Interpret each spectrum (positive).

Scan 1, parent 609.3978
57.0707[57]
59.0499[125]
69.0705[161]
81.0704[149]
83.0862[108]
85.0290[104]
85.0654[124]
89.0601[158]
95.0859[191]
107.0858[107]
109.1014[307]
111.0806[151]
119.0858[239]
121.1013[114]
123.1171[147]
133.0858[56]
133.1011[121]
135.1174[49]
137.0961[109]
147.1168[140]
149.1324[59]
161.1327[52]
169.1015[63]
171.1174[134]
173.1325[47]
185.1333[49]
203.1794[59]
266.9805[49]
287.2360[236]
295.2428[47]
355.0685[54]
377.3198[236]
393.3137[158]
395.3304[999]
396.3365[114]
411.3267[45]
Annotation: Small ions: 171.1174 C13H15+, 169.1015 C13H13+, 161.1327 C12H17+, 149.1324 C11H17+, 147.1168 C11H15+, 137.0961 C9H13O+, 133.1011 C10H13+, 133.0858 C6H13O3+, 123.1171 C9H15+, 121.1013 C9H13+, 119.0858 C9H11+, 111.0806 C7H11O+, 109.1014 C8H13+, 107.0858 C8H11+, 95.0859 C7H11+, 89.0601 C4H9O2+, 85.0654 C5H9O+, 85.0290 C4H5O2+, 83.0862 C6H11+, 81.0704 C6H9+, 69.0705 C5H9+. No formula scored well. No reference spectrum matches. tR 2510 s.

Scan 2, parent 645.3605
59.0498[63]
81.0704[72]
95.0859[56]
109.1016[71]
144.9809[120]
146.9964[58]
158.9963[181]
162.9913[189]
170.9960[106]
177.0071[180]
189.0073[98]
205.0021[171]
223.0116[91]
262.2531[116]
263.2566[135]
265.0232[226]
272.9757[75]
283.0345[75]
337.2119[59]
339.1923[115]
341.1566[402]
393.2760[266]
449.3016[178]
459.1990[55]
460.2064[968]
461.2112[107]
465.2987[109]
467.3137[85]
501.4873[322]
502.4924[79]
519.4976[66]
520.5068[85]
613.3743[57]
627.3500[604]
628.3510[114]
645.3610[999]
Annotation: Mass differences fit C6H12O6 to 465.2987. Small ions: 109.1016 C8H13+, 95.0859 C7H11+, 81.0704 C6H9+, 59.0498 C3H7O+. No formula scored well. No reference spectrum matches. tR 2513 s.

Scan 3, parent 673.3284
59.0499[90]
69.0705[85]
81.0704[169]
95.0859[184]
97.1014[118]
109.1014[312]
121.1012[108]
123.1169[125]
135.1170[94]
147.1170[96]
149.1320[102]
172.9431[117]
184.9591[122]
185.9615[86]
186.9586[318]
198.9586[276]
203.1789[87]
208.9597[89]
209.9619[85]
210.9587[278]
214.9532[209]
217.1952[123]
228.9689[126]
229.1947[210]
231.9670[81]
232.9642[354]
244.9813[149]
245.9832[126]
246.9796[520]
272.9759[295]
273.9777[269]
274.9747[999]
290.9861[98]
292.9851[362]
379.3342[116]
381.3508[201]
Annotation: Small ions: 147.1170 C11H15+, 135.1170 C10H15+, 123.1169 C9H15+, 121.1012 C9H13+, 109.1014 C8H13+, 97.1014 C7H13+, 95.0859 C7H11+, 81.0704 C6H9+, 69.0705 C5H9+. No formula scored well. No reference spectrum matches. tR 2505 s.

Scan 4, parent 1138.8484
81.0701[20]
85.0288[198] C4H5O2+
95.0858[65] C7H11+
109.1014[169] C8H13+
121.1013[35]
123.1171[26]
127.0389[41] C6H7O3+
133.1013[24]
135.1171[28]
137.1328[27]
145.0492[167] C6H9O4+
147.1171[27]
149.1324[36]
159.1175[25]
161.1336[28]
163.0602[197] C6H11O5+
163.1477[28]
175.1481[66] C13H19+
191.1802[23]
203.1799[121] C15H23+
215.1788[24]
217.1947[206]
229.1949[443] C17H25+
231.2102[98]
243.2099[120]
257.2265[97] C19H29+
271.2424[38]
285.2575[163] C21H33+
297.2572[25]
299.2727[103]
311.2723[28]
325.2882[20]
381.3510[999]
382.3538[67]
748.7716[22]
Annotation: Ion C68H116NO12+, likely [2M+NH4]+ of C34H56O6; structure open. This ion alone may not settle the call. Confidence 0.92. tR 2511 s.

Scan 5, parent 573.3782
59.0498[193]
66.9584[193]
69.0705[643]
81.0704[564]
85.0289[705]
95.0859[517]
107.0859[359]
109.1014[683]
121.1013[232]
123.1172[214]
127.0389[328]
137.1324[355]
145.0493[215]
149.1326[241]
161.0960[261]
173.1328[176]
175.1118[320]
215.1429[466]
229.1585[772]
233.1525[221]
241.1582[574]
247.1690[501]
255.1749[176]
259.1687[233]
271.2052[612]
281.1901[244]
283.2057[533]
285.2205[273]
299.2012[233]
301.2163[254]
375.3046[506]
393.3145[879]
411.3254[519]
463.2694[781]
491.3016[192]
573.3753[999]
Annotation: Small ions: 173.1328 C13H17+, 161.0960 C11H13O+, 149.1326 C11H17+, 137.1324 C10H17+, 127.0389 C6H7O3+, 123.1172 C9H15+, 121.1013 C9H13+, 109.1014 C8H13+, 107.0859 C8H11+, 95.0859 C7H11+, 85.0289 C4H5O2+, 81.0704 C6H9+, 69.0705 C5H9+, 59.0498 C3H7O+. No formula scored well. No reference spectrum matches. tR 2514 s.

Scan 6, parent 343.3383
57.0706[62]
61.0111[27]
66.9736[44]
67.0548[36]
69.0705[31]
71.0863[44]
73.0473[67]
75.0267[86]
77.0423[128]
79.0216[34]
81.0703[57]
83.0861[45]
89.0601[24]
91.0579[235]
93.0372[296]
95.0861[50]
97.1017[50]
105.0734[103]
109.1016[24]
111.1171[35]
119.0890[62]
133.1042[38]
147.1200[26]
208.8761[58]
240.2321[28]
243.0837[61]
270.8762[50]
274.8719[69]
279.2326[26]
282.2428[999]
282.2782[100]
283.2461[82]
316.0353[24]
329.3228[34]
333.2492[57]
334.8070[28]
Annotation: Small ions: 95.0861 C7H11+, 81.0703 C6H9+. No formula scored well. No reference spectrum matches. tR 2504 s.

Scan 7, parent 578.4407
66.9996[72]
69.0705[85] C5H9+
81.0704[153] C6H9+
85.0289[579] C4H5O2+
95.0859[233] C7H11+
97.1016[157] C7H13+
109.1014[412] C8H13+
119.0858[77] C9H11+
121.1012[98] C9H13+
123.1170[160] C9H15+
127.0392[210] C6H7O3+
135.1166[133] C10H15+
137.1325[117] C10H17+
145.0494[365] C6H9O4+
147.1166[106] C11H15+
149.1326[157] C11H17+
161.1322[86] C12H17+
163.0601[287] C6H11O5+
163.1481[103] C12H19+
173.1324[66] C13H17+
175.1482[114] C13H19+
177.1636[77] C13H21+
189.1636[76] C14H21+
203.1791[221] C15H23+
215.1794[90] C16H23+
217.1950[291] C16H25+
229.1949[706] C17H25+
231.2107[147] C17H27+
243.2106[193] C18H27+
257.2257[166]
271.2416[96]
285.2573[231]
299.2728[171]
311.2730[70]
381.3513[999]
382.3546[132]
Annotation: Ion C34H60NO6+, likely [M+NH4]+ of C34H56O6; structure open. Confidence 0.99. tR 2513 s.

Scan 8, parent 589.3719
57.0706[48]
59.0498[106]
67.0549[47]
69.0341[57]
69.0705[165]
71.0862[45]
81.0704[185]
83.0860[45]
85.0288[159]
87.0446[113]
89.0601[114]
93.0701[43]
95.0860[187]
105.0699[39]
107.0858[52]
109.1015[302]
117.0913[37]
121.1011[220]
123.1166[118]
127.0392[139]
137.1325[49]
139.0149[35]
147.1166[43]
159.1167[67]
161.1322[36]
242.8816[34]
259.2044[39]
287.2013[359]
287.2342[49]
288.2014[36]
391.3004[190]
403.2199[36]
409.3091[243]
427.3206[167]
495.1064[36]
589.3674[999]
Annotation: Mass differences fit C6H10O5 to 427.3206, C6H12O6 to 409.3091. Small ions: 137.1325 C10H17+, 127.0392 C6H7O3+, 121.1011 C9H13+, 117.0913 C6H13O2+, 109.1015 C8H13+, 107.0858 C8H11+, 105.0699 C8H9+, 95.0860 C7H11+, 93.0701 C7H9+, 89.0601 C4H9O2+, 87.0446 C4H7O2+, 85.0288 C4H5O2+, 83.0860 C6H11+, 81.0704 C6H9+, 71.0862 C5H11+, 69.0705 C5H9+, 69.0341 C4H5O+, 67.0549 C5H7+, 59.0498 C3H7O+. No formula scored well. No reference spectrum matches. tR 2504 s.

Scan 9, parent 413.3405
59.0501[158] C3H7O+
69.0704[293] C5H9+
81.0704[302] C6H9+
83.0861[132] C6H11+
95.0859[398] C7H11+
97.0653[156] C6H9O+
107.0858[159] C8H11+
109.1014[637] C8H13+
111.0808[434] C7H11O+
119.0857[514] C9H11+
121.1013[276] C9H13+
123.1169[276] C9H15+
133.1012[243] C10H13+
135.1168[279] C10H15+
137.0959[229] C9H13O+
145.1012[116] C11H13+
147.1167[331] C11H15+
149.1324[234] C11H17+
159.1169[142] C12H15+
161.0964[115] C11H13O+
161.1321[137] C12H17+
163.1482[120] C12H19+
171.0051[226]
171.1164[293] C13H15+
173.1328[168] C13H17+
175.1482[120] C13H19+
189.0157[331]
189.1641[111] C14H21+
203.1799[176] C15H23+
213.1639[112] C16H21+
273.2205[242]
287.2358[283]
301.1408[906]
377.3197[534]
395.3306[999]
396.3311[146]
Annotation: Ion C28H45O2+, likely [M+H]+ of C28H44O2; structure open. Confidence 0.84. tR 2513 s.
Candidates for C28H44O2 [M+H]+, with the chance of each: 1alpha-hydroxyvitamin D2, C=C1C(=CC=C2CCCC3(C)C2CCC3C(C)C=CC(C)C(C)C)CC(O)CC1O (0.09) | 25-hydroxyvitamin D2, C=C1CCC(O)CC1=CC=C1CCCC2(C)C1CCC2C(C)C=CC(C)C(C)(C)O (0.08) | CC1C(O)CCC2(C)C1CCC1(C)C3CCC4(C)CCC(C)(C)CC4C3=CC(=O)C12 (0.05) | C=C1CC(=C)C(O)CC1=CC=C1CCCC2(C)C1CCC2C(C)CCCC(C)(C)O (0.04) | something else (0.74)

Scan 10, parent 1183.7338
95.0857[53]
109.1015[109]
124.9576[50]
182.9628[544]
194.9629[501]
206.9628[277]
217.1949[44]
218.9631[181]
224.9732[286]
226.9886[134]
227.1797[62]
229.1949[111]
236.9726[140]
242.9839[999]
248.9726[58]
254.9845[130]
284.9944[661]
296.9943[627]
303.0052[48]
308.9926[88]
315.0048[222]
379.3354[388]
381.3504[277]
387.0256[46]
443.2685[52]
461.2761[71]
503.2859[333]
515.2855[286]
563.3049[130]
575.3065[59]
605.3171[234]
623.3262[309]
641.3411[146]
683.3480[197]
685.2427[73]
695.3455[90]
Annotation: Small ions: 109.1015 C8H13+, 95.0857 C7H11+. No formula scored well. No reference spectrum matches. tR 2510 s.

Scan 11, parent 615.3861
57.0341[10] C3H5O+
57.0704[7] C4H9+
59.0499[118] C3H7O+
71.0860[6] C5H11+
80.9480[6]
85.1011[8] C6H13+
87.0442[12] C4H7O2+
89.0601[49]
90.9770[11]
101.0601[36] C5H9O2+
103.0755[7] C5H11O2+
115.0754[11] C6H11O2+
117.0914[28] C6H13O2+
133.0857[25]
159.1696[8]
196.1045[7]
228.2273[6]
238.8021[6]
323.9576[7]
425.0307[8]
597.3766[14] C34H54NaO7+ (H2O lost)
608.9821[7]
615.3851[999] C34H56NaO8+ precursor
Annotation: Ion formula probably C34H56NaO8+. Confidence 0.66. tR 2505 s.

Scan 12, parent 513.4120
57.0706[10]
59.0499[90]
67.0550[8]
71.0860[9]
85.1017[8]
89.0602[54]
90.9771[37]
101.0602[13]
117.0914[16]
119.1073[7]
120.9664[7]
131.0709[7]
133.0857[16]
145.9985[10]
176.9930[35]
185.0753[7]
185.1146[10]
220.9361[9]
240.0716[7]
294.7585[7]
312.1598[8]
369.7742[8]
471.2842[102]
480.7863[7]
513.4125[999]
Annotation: Small ions: 131.0709 C6H11O3+, 119.1073 C6H15O2+, 117.0914 C6H13O2+, 101.0602 C5H9O2+, 89.0602 C4H9O2+, 85.1017 C6H13+, 71.0860 C5H11+. No formula scored well. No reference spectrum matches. tR 2504 s.

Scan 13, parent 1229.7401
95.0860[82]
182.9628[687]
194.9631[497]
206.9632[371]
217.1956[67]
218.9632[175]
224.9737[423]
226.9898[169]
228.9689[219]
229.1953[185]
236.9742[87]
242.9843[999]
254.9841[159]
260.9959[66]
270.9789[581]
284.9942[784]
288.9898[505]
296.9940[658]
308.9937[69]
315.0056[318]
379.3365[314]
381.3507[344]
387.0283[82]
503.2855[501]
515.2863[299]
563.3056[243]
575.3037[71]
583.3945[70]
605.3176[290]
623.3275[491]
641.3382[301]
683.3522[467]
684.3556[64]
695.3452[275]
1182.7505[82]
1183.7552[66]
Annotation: Small ions: 95.0860 C7H11+. No formula scored well. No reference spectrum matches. tR 2511 s.

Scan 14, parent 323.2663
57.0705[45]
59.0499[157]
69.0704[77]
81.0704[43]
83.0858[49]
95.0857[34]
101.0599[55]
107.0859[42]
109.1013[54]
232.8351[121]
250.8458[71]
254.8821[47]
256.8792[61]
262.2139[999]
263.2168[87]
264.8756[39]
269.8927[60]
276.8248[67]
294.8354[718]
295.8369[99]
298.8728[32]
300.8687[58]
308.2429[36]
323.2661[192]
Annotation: Small ions: 109.1013 C8H13+, 101.0599 C5H9O2+, 69.0704 C5H9+. No formula scored well. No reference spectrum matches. tR 2512 s.

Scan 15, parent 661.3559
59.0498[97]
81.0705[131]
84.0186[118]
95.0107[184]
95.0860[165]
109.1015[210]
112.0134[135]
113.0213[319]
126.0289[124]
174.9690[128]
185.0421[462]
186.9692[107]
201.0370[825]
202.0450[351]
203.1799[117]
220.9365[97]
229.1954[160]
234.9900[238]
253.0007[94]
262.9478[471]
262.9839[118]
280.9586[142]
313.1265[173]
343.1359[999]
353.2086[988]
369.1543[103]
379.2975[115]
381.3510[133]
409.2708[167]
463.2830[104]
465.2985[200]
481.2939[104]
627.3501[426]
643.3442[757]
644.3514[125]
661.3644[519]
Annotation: Mass differences fit C6H12O6 to 481.2939. Small ions: 109.1015 C8H13+, 95.0860 C7H11+, 81.0705 C6H9+, 59.0498 C3H7O+. No formula scored well. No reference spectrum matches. tR 2514 s.

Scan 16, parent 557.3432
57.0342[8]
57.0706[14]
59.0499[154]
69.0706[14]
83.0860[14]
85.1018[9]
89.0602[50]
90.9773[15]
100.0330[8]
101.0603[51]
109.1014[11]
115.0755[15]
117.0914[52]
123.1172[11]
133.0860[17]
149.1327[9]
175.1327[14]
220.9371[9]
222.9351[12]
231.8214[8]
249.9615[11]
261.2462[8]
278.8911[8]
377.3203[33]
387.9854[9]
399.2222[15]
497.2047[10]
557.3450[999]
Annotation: Small ions: 149.1327 C11H17+, 133.0860 C6H13O3+, 123.1172 C9H15+, 117.0914 C6H13O2+, 115.0755 C6H11O2+, 109.1014 C8H13+, 101.0603 C5H9O2+, 89.0602 C4H9O2+, 85.1018 C6H13+, 83.0860 C6H11+, 57.0706 C4H9+, 57.0342 C3H5O+. No formula scored well. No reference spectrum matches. tR 2504 s.

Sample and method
Organism: Bathymodiolus brooksi
Mass spectrometer: Q Exactive
Preparation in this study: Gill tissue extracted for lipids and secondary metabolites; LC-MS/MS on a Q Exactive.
Material: gill tissue
Data set: Bathymodiolus comp
Tags: metabolomics
